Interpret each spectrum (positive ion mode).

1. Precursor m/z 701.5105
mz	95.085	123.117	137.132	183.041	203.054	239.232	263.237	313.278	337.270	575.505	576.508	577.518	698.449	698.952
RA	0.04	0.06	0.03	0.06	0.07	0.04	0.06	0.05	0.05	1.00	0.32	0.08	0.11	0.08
ann	C7H11+	C9H15+	-	C5H12O5P+	-	-	C18H31O+	-	-	C37H67O4+	-	C37H69O4+	-	-
Call: [M+H]+ of C39H73O8P; a weak lead is 1-palmitoyl-2-linoleoyl-glycero-3-phosphoethanol, CCCCCC=CCC=CCCCCCCCC(=O)OC(COC(=O)CCCCCCCCCCCCCCC)COP(=O)(O)OCC or something close to it. Class: Glycerophospholipids. Estimated probability 0.54. It comes off at 684 s.
Possible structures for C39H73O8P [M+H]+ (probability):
1-palmitoyl-2-linoleoyl-glycero-3-phosphoethanol, CCCCCC=CCC=CCCCCCCCC(=O)OC(COC(=O)CCCCCCCCCCCCCCC)COP(=O)(O)OCC (54%)
CCCCCC=CCC=CCCCCCCCC(=O)OCC(COP(=O)(O)OCC)OC(=O)CCCCCCCCCCCCCCC (13%)
CCCCCC=CCC=CCCCCCCCC(=O)OC(COC(=O)C(C)CCCCCCCCCCCCC)COP(=O)(O)OCC (3%)
other (30%)

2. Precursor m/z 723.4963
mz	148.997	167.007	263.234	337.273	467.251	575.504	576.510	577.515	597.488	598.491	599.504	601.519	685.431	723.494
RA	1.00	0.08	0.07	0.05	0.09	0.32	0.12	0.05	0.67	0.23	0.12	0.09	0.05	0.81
ann	C2H7NaO4P+	-	C16H32NaO+	-	C23H41NaO6P+	-	-	-	-	-	C37H68NaO4+	C37H70NaO4+	-	C39H73NaO8P+ (precursor)
Call: [M+Na]+ of C39H73O8P; a weak lead is CCCCCC=CCC=CCCCCCCCC(=O)OCC(COP(=O)(O)OCC)OC(=O)CCCCCCCCCCCCCCC or something close to it. Estimated probability 0.53. It comes off at 693 s.
Possible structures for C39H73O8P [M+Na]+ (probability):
1-palmitoyl-2-linoleoyl-glycero-3-phosphoethanol, CCCCCC=CCC=CCCCCCCCC(=O)OC(COC(=O)CCCCCCCCCCCCCCC)COP(=O)(O)OCC (30%)
CCCCCC=CCC=CCCCCCCCC(=O)OCC(COP(=O)(O)OCC)OC(=O)CCCCCCCCCCCCCCC (20%)
CCCCCC=CCC=CCCCCCCCC(=O)OC(COC(=O)C(C)CCCCCCCCCCCCC)COP(=O)(O)OCC (4%)
other (46%)

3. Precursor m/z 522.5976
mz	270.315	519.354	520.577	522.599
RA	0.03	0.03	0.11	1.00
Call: Ion formula C36H76N+; adduct and structure open. A better scan would help confirm this. It comes off at 698 s.

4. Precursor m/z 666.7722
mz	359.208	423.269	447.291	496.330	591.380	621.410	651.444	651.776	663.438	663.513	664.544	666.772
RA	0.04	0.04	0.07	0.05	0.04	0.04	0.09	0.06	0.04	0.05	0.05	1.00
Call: Reads as inorganic or metal-containing ion. A better scan would help confirm this. Estimated probability 0.75. It comes off at 703 s.

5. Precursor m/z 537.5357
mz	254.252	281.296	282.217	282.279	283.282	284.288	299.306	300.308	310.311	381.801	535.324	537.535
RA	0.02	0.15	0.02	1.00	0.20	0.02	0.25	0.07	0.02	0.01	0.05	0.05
ann	-	C18H37N2+	-	C18H36NO+	-	-	C18H39N2O+	-	-	-	-	C34H69N2O2+ (precursor)
Call: [M+H]+ of C34H68N2O2; a weak lead is N-[2-(hexadecanoylamino)ethyl]hexadecanamide, CCCCCCCCCCCCCCCC(=O)NCCNC(=O)CCCCCCCCCCCCCCC or something close to it. Class: Fatty Acyls. Estimated probability 0.68. It comes off at 716 s.
Possible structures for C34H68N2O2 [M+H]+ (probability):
N-[2-(hexadecanoylamino)ethyl]hexadecanamide, CCCCCCCCCCCCCCCC(=O)NCCNC(=O)CCCCCCCCCCCCCCC (68%)
other (32%)

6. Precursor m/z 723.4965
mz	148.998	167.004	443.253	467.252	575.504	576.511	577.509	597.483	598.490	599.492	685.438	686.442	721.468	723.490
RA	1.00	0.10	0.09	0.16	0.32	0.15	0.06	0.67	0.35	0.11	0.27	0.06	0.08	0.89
ann	C2H7NaO4P+	-	-	C23H41NaO6P+	-	-	-	-	C37H67NaO4+•	-	-	-	-	C39H73NaO8P+ (precursor)
Call: [M+Na]+ of C39H73O8P; a weak lead is CCCCCC=CCC=CCCCCCCCC(=O)OCC(COP(=O)(O)OCC)OC(=O)CCCCCCCCCCCCCCC or something close to it. Class: Glycerophospholipids. Estimated probability 0.53. It comes off at 723 s.
Possible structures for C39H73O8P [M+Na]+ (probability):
1-palmitoyl-2-linoleoyl-glycero-3-phosphoethanol, CCCCCC=CCC=CCCCCCCCC(=O)OC(COC(=O)CCCCCCCCCCCCCCC)COP(=O)(O)OCC (30%)
CCCCCC=CCC=CCCCCCCCC(=O)OCC(COP(=O)(O)OCC)OC(=O)CCCCCCCCCCCCCCC (20%)
CCCCCC=CCC=CCCCCCCCC(=O)OC(COC(=O)C(C)CCCCCCCCCCCCC)COP(=O)(O)OCC (4%)
other (46%)

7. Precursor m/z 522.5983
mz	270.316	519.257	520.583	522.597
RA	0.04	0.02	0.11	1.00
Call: Ion formula C36H76N+; adduct and structure open. It comes off at 729 s.

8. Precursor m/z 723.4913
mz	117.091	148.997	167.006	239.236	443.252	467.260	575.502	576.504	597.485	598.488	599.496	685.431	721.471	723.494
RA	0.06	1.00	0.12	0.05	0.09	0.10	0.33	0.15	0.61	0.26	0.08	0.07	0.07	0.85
ann	C6H13O2+	C2H7NaO4P+	-	C16H31O+	C21H41NaO6P+	-	-	-	-	-	-	-	-	C39H73NaO8P+ (precursor)
Call: [M+Na]+ of C39H73O8P; a weak lead is CCCCCC=CCC=CCCCCCCCC(=O)OCC(COP(=O)(O)OCC)OC(=O)CCCCCCCCCCCCCCC or something close to it. Estimated probability 0.53. It comes off at 764 s.
Possible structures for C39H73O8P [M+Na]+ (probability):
1-palmitoyl-2-linoleoyl-glycero-3-phosphoethanol, CCCCCC=CCC=CCCCCCCCC(=O)OC(COC(=O)CCCCCCCCCCCCCCC)COP(=O)(O)OCC (30%)
CCCCCC=CCC=CCCCCCCCC(=O)OCC(COP(=O)(O)OCC)OC(=O)CCCCCCCCCCCCCCC (20%)
CCCCCC=CCC=CCCCCCCCC(=O)OC(COC(=O)C(C)CCCCCCCCCCCCC)COP(=O)(O)OCC (4%)
other (46%)

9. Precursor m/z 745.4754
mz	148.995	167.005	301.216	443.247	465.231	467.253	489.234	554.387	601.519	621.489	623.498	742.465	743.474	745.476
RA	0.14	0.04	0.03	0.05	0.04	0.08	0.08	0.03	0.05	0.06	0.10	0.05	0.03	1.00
ann	-	-	-	-	-	C23H41NaO6P+	-	C33H56NaO3P+•	-	C39H66NaO4+	C39H68NaO4+	-	-	C41H71NaO8P+ (precursor)
Call: Ion formula probably C41H71NaO8P+. Estimated probability 0.64. It comes off at 779 s.

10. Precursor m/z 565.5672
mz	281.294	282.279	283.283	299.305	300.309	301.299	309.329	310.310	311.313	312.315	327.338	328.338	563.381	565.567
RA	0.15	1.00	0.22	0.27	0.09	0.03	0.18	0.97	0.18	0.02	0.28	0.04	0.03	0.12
ann	C18H37N2+	C18H36NO+	-	C18H39N2O+	-	-	-	C20H40NO+	-	-	C20H43N2O+	-	-	C36H73N2O2+ (precursor)
Call: [M+H]+ of C36H72N2O2; a weak lead is N-[2-(hexadecanoylamino)ethyl]octadecanamide, CCCCCCCCCCCCCCCCCC(=O)NCCNC(=O)CCCCCCCCCCCCCCC or something close to it. Estimated probability 0.64. It comes off at 786 s.
Possible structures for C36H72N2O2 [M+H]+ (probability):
N-[2-(hexadecanoylamino)ethyl]octadecanamide, CCCCCCCCCCCCCCCCCC(=O)NCCNC(=O)CCCCCCCCCCCCCCC (64%)
other (36%)

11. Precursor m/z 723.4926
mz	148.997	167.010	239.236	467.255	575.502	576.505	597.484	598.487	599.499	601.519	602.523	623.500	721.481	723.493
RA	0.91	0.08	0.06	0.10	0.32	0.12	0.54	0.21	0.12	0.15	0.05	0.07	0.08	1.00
ann	C2H7NaO4P+	-	C16H31O+	C23H41NaO6P+	-	-	-	-	C37H68NaO4+	C37H70NaO4+	-	-	-	C39H73NaO8P+ (precursor)
Call: [M+Na]+ of C39H73O8P; a weak lead is CCCCCC=CCC=CCCCCCCCC(=O)OCC(COP(=O)(O)OCC)OC(=O)CCCCCCCCCCCCCCC or something close to it. Estimated probability 0.53. It comes off at 787 s.
Possible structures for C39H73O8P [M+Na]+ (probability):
1-palmitoyl-2-linoleoyl-glycero-3-phosphoethanol, CCCCCC=CCC=CCCCCCCCC(=O)OC(COC(=O)CCCCCCCCCCCCCCC)COP(=O)(O)OCC (30%)
CCCCCC=CCC=CCCCCCCCC(=O)OCC(COP(=O)(O)OCC)OC(=O)CCCCCCCCCCCCCCC (20%)
CCCCCC=CCC=CCCCCCCCC(=O)OC(COC(=O)C(C)CCCCCCCCCCCCC)COP(=O)(O)OCC (4%)
other (46%)

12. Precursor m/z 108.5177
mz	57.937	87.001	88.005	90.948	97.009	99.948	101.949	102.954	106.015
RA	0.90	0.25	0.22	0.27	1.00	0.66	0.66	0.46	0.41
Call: Reads as inorganic or metal-containing ion. A better scan would help confirm this. Estimated probability 0.76. It comes off at 793 s.

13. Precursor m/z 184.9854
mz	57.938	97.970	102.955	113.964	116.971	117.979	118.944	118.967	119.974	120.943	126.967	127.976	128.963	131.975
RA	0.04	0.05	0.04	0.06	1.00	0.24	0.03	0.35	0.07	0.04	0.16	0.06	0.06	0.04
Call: Reads as inorganic or metal-containing ion. Estimated probability 0.80. It comes off at 794 s.

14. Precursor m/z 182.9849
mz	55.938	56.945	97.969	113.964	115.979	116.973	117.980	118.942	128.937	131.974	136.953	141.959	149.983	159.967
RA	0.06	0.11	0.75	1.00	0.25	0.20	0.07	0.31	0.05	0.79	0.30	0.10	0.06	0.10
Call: Reads as inorganic or metal-containing ion. Estimated probability 0.80. It comes off at 808 s.

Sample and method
Source given for the study: food metagenome
Mass spectrometer: maXis
Run details: method: C18 reverse phase, positive ESI, maXis Impact HD; material: food
Title: GFOP - Food - Plate1-26;28
Keywords: Food, Global FoodOmics, GFOP, Beverage
